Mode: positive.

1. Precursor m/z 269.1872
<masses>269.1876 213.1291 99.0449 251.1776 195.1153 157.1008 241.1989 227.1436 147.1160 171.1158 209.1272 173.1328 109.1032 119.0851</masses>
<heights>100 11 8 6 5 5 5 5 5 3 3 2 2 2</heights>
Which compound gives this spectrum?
Mass differences fit H2O to 251.1776. No formula scored well. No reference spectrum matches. Elutes at 289 s.

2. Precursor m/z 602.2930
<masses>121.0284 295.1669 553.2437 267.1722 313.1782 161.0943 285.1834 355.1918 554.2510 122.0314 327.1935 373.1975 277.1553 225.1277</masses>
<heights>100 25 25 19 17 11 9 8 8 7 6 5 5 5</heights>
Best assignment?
Tentative composition C32H44NO10+. Another ion of the same compound would help confirm this. Elutes at 293 s.
Assigned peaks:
- 121.0284: C7H5O2+
- 161.0943: C11H13O+
- 225.1277: C16H17O+
- 267.1722: C19H23O+
- 277.1553: C20H21O+
- 285.1834: C19H25O2+
- 295.1669: C20H23O2+
- 313.1782: C20H25O3+
- 327.1935: C21H27O3+
- 373.1975: C22H29O5+
- 553.2437: C31H37O9+ loss of CH7NO

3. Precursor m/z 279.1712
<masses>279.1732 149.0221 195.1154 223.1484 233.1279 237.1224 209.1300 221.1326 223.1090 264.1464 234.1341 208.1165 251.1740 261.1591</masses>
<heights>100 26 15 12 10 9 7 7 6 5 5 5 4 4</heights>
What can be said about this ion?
Ion formula C20H23O+; adduct and structure open. Possibly formed in the source. Elutes at 294 s.

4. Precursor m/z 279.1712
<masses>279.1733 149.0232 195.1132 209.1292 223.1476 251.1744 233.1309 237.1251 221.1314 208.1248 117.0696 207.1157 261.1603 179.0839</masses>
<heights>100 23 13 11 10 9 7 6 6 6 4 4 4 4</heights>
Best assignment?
Ion formula C20H23O+; adduct and structure open. Possibly formed in the source. Elutes at 296 s.

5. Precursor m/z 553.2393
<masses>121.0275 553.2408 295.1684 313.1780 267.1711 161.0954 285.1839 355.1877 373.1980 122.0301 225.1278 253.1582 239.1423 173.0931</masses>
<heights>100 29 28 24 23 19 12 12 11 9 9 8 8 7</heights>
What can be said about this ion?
Tentative composition C29H38NaO9+. Another ion of the same compound would help confirm this. Elutes at 299 s.
Assigned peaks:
- 161.0954: C11H13O+
- 173.0931: C10H14NaO+
- 225.1278: C16H17O+
- 553.2408: precursor

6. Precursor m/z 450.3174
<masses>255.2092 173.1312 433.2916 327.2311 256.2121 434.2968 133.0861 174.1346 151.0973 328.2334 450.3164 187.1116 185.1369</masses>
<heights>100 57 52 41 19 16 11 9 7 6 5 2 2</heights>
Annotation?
Tentatively CC(C)c1ccc2c(c1)CCC1C(C)(C(=O)OCCOCCOCCO)CCCC21C (C26H40O5, [M+NH4]+). Elutes at 299 s.
Assigned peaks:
- 151.0973: C6H15O4+
- 173.1312: C13H17+
- 255.2092: C19H27+
- 433.2916: C26H41O5+ loss of NH3
- 450.3164: precursor
Candidates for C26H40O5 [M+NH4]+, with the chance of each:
- CC(C)c1ccc2c(c1)CCC1C(C)(C(=O)OCCOCCOCCO)CCCC21C: 64%
- something else: 36%

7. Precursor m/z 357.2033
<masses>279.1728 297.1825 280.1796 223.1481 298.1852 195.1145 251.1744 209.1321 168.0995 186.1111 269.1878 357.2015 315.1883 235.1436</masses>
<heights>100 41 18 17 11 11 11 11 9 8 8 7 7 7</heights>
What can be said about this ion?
Tentative composition C22H29O4+. Possibly formed in the source. Elutes at 302 s.
Assigned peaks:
- 195.1145: C15H15+
- 209.1321: C16H17+
- 223.1481: C17H19+
- 269.1878: C19H25O+ loss of C3H4O3
- 279.1728: C20H23O+ loss of C2H6O3
- 297.1825: C20H25O2+ loss of C2H4O2
- 357.2015: precursor

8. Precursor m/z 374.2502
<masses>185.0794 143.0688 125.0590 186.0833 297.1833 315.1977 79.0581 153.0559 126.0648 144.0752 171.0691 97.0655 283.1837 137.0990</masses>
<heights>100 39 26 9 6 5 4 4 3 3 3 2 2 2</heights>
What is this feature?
Likely formula C19H32O6 ([M+NH4]+, ion C19H36NO6+). Elutes at 306 s.
Assigned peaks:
- 125.0590: C7H9O2+
- 143.0688: C7H11O3+
- 185.0794: C9H13O4+

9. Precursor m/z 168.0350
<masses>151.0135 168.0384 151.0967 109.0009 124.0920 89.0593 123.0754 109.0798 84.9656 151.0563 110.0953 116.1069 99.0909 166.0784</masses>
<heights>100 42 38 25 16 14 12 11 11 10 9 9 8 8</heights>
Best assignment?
No formula scored well. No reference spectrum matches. Elutes at 312 s.

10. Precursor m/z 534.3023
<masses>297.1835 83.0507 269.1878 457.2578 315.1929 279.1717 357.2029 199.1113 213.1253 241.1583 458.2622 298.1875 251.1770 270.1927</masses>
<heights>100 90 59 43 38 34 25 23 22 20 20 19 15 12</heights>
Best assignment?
Low-mass fragments fit 83.0507 C5H7O+. Candidate ion formulas, none certain: C27H45NNaO8+ (100% of fragment height). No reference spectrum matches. Elutes at 322 s.

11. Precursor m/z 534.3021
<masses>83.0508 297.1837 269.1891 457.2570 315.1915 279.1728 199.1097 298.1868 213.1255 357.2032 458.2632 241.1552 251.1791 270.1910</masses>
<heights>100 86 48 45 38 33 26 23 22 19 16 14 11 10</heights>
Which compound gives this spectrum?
Low-mass fragments fit 83.0508 C5H7O+. No formula scored well. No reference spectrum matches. Elutes at 322 s.

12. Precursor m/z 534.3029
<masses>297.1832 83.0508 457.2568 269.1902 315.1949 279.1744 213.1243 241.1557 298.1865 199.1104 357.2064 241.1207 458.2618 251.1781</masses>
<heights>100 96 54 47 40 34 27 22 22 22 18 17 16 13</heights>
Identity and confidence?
Low-mass fragments fit 83.0508 C5H7O+. No formula scored well. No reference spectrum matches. Elutes at 323 s.

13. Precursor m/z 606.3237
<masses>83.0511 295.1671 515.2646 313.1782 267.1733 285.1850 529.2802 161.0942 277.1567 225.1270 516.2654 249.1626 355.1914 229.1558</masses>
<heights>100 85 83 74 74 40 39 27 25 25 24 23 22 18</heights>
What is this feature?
Likely formula C32H44O10 ([M+NH4]+, ion C32H48NO10+). Elutes at 324 s.
Assigned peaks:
- 161.0942: C11H13O+
- 225.1270: C16H17O+
- 229.1558: C16H21O+
- 249.1626: C19H21+
- 267.1733: C19H23O+
- 277.1567: C20H21O+
- 285.1850: C19H25O2+
- 295.1671: C20H23O2+
- 313.1782: C20H25O3+
- 515.2646: C29H39O8+ loss of C3H9NO2
- 529.2802: C30H41O8+ loss of C2H7NO2

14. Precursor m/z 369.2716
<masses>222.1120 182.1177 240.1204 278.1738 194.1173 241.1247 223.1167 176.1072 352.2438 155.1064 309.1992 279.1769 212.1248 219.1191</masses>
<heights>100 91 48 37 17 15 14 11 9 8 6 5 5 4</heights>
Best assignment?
Tentative composition C20H37N2O4+. Elutes at 329 s.
Assigned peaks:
- 155.1064: C9H15O2+
- 176.1072: C11H14NO+
- 182.1177: C10H16NO2+
- 194.1173: C11H16NO2+
- 240.1204: C12H18NO4+
- 352.2438: C20H34NO4+ loss of NH3

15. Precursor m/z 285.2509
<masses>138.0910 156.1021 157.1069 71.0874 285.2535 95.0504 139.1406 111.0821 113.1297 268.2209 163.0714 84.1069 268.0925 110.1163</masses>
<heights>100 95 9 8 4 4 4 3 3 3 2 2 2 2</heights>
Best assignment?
Likely formula C16H29NO2 ([M+NH4]+, ion C16H33N2O2+). This scan alone may not settle the call. Elutes at 330 s.
Assigned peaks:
- 138.0910: C8H12NO+
- 156.1021: C8H14NO2+
- 285.2535: precursor
Candidates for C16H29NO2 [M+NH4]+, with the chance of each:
- CCCCCCCCOC(=O)CCCCCCC#N (in silico): 12%
- CCCCC(CC)COC(=O)CCCCCCC#N (in silico): 5%
- something else: 83%

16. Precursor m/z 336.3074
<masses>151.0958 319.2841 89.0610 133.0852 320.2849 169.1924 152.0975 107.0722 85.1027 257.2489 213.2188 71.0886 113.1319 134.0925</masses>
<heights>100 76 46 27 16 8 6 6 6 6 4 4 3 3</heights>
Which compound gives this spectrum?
Likely Triethylene Glycol Monododecyl Ether, CCCCCCCCCCCCOCCOCCOCCO or a close isomer (C18H38O4, [M+NH4]+). This scan alone may not settle the call. Elutes at 332 s.
Assigned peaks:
- 85.1027: C6H13+
- 151.0958: C6H15O4+
- 257.2489: C16H33O2+ loss of C2H9NO2
- 319.2841: C18H39O4+ loss of NH3
Candidates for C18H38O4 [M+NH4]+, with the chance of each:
- Triethylene Glycol Monododecyl Ether, CCCCCCCCCCCCOCCOCCOCCO: 74%
- something else: 26%

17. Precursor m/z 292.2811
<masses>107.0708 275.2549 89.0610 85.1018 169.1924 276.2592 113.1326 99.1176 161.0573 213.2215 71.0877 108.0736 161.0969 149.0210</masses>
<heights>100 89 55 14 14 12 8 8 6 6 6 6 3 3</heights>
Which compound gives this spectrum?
Mass differences fit NH3 to 275.2549. Low-mass fragments fit 89.0610 C4H9O2+, 85.1018 C6H13+. No formula scored well. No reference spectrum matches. Elutes at 332 s.

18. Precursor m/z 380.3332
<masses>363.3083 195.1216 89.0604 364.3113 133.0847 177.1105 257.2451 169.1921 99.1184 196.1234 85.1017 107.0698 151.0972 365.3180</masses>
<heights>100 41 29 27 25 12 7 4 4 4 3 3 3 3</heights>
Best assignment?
Tentatively 3,6,9,12-Tetraoxatetracosan-1-ol, CCCCCCCCCCCCOCCOCCOCCOCCO or a related isomer (C20H42O5, [M+NH4]+). Elutes at 334 s.
Assigned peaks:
- 195.1216: C8H19O5+
- 363.3083: C20H43O5+ loss of NH3
Candidates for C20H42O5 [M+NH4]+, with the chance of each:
- 3,6,9,12-Tetraoxatetracosan-1-ol, CCCCCCCCCCCCOCCOCCOCCOCCO: 59%
- something else: 41%

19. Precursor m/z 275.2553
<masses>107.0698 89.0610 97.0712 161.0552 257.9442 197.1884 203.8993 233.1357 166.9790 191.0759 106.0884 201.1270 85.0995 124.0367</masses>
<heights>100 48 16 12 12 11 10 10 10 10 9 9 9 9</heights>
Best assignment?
Tentative composition C16H35O3+. Elutes at 335 s.
Assigned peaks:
- 85.0995: C6H13+
- 107.0698: C4H11O3+
- 197.1884: C13H25O+ loss of C3H10O2
Candidates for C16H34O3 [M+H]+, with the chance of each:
- 2-(2-dodecoxyethoxy)ethanol, CCCCCCCCCCCCOCCOCCO: 43%
- something else: 57%

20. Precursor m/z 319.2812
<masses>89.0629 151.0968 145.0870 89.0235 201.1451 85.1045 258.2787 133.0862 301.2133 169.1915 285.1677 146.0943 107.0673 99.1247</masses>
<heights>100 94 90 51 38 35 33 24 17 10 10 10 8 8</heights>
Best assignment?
No formula scored well. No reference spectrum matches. Elutes at 336 s.

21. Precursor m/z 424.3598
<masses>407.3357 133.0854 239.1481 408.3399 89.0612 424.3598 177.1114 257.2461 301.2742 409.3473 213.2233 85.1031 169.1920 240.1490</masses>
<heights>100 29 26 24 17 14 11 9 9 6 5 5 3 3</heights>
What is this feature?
Tentatively Laureth-5, CCCCCCCCCCCCOCCOCCOCCOCCOCCO or a related isomer (C22H46O6, [M+NH4]+). Likely class: Organooxygen compounds. Elutes at 337 s.
Assigned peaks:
- 213.2233: C14H29O+
- 239.1481: C10H23O6+
- 407.3357: C22H47O6+ loss of NH3
- 424.3598: precursor
Candidates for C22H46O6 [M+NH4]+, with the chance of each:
- Laureth-5, CCCCCCCCCCCCOCCOCCOCCOCCOCCO: 59%
- CCCCCCCCC(C)CCOCCOCCOCCOCCOCCO: 3%
- something else: 38%

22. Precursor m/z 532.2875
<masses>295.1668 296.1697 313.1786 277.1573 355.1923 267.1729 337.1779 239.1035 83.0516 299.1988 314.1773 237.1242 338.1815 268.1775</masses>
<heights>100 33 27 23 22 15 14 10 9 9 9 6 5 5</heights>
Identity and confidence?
Likely formula C29H38O8 ([M+NH4]+, ion C29H42NO8+). This scan alone may not settle the call. Elutes at 347 s.
Assigned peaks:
- 237.1242: C17H17O+
- 239.1035: C16H15O2+
- 267.1729: C19H23O+
- 277.1573: C20H21O+
- 295.1668: C20H23O2+
- 299.1988: C20H27O2+
- 313.1786: C20H25O3+
- 337.1779: C22H25O3+
- 355.1923: C22H27O4+

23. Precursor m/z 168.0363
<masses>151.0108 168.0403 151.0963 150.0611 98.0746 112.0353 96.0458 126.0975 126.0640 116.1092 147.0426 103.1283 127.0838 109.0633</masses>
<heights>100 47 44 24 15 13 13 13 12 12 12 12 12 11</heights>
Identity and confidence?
Mass differences fit NH3 to 151.0108. Low-mass fragments fit 96.0458 C5H6NO+. No formula scored well. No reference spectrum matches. Elutes at 348 s.

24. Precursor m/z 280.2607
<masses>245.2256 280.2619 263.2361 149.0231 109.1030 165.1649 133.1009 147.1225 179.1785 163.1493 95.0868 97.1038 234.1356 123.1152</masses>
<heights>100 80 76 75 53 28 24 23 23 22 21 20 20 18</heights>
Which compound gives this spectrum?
Tentative composition C18H34NO+. Elutes at 353 s.
Assigned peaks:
- 95.0868: C7H11+
- 123.1152: C9H15+
- 133.1009: C10H13+
- 163.1493: C12H19+
- 165.1649: C12H21+
- 179.1785: C13H23+
- 245.2256: C18H29+ loss of H2O + NH3
- 263.2361: C18H31O+ loss of NH3
- 280.2619: precursor

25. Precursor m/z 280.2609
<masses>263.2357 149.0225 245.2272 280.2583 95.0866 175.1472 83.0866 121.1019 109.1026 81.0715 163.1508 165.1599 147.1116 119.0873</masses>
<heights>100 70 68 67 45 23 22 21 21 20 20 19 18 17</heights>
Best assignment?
Mass differences fit NH3 to 263.2357. No formula scored well. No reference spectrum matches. Elutes at 356 s.

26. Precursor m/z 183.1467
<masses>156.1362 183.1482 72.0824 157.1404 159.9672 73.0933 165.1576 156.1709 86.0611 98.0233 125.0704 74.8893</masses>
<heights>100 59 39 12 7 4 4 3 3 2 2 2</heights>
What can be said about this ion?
Likely formula C10H18N2O ([M+H]+, ion C10H19N2O+). This scan alone may not settle the call. Elutes at 356 s.
Assigned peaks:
- 72.0824: C4H10N+
- 156.1362: C9H18NO+ loss of HCN
- 183.1482: precursor
Candidates, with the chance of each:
- N-(1-cyano-2-methylpropyl)-3-methylbutanamide, CC(C)CC(=O)NC(C#N)C(C)C as [M+H]+: 7%
- Valrocemide, CCCC(CCC)C(=O)NCC(N)=O as [M+H-H2O]+: 4%
- N-(1-cyano-2-methylpropyl)-2,2-dimethylpropanamide, CC(C)C(C#N)NC(=O)C(C)(C)C as [M+H]+: 3%
- something else: 86%

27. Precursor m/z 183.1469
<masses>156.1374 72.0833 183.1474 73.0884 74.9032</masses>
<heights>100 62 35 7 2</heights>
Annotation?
Likely formula C10H18N2O ([M+H]+, ion C10H19N2O+). This scan alone may not settle the call. Elutes at 357 s.
Assigned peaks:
- 156.1374: C9H18NO+ loss of HCN
- 183.1474: precursor
Candidates, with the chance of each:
- N-(1-cyano-2-methylpropyl)-3-methylbutanamide, CC(C)CC(=O)NC(C#N)C(C)C as [M+H]+: 7%
- Valrocemide, CCCC(CCC)C(=O)NCC(N)=O as [M+H-H2O]+: 4%
- N-(1-cyano-2-methylpropyl)-2,2-dimethylpropanamide, CC(C)C(C#N)NC(=O)C(C)(C)C as [M+H]+: 3%
- something else: 86%

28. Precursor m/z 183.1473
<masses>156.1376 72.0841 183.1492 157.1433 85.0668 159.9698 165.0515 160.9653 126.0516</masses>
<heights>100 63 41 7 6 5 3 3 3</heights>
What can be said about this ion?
Likely formula C10H18N2O ([M+H]+, ion C10H19N2O+). This scan alone may not settle the call. Elutes at 362 s.
Assigned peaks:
- 156.1376: C9H18NO+ loss of HCN
- 183.1492: precursor
Candidates, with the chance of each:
- N-(1-cyano-2-methylpropyl)-3-methylbutanamide, CC(C)CC(=O)NC(C#N)C(C)C as [M+H]+: 7%
- Valrocemide, CCCC(CCC)C(=O)NCC(N)=O as [M+H-H2O]+: 4%
- N-(1-cyano-2-methylpropyl)-2,2-dimethylpropanamide, CC(C)C(C#N)NC(=O)C(C)(C)C as [M+H]+: 3%
- something else: 86%

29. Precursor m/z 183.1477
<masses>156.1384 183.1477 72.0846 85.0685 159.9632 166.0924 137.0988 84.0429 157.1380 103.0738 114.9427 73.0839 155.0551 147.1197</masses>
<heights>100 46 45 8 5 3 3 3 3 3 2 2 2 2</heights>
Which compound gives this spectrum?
Likely formula C10H18N2O ([M+H]+, ion C10H19N2O+). This scan alone may not settle the call. Elutes at 363 s.
Assigned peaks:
- 156.1384: C9H18NO+ loss of HCN
- 183.1477: precursor
Candidates, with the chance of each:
- N-(1-cyano-2-methylpropyl)-3-methylbutanamide, CC(C)CC(=O)NC(C#N)C(C)C as [M+H]+: 7%
- Valrocemide, CCCC(CCC)C(=O)NCC(N)=O as [M+H-H2O]+: 4%
- N-(1-cyano-2-methylpropyl)-2,2-dimethylpropanamide, CC(C)C(C#N)NC(=O)C(C)(C)C as [M+H]+: 3%
- something else: 86%

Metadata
Source given for the study: eudicotyledons
Instrument: Maxis II q-TOF
Preparation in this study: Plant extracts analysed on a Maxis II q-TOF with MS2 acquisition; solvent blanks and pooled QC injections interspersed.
Material: stem
Project: Various plant parts
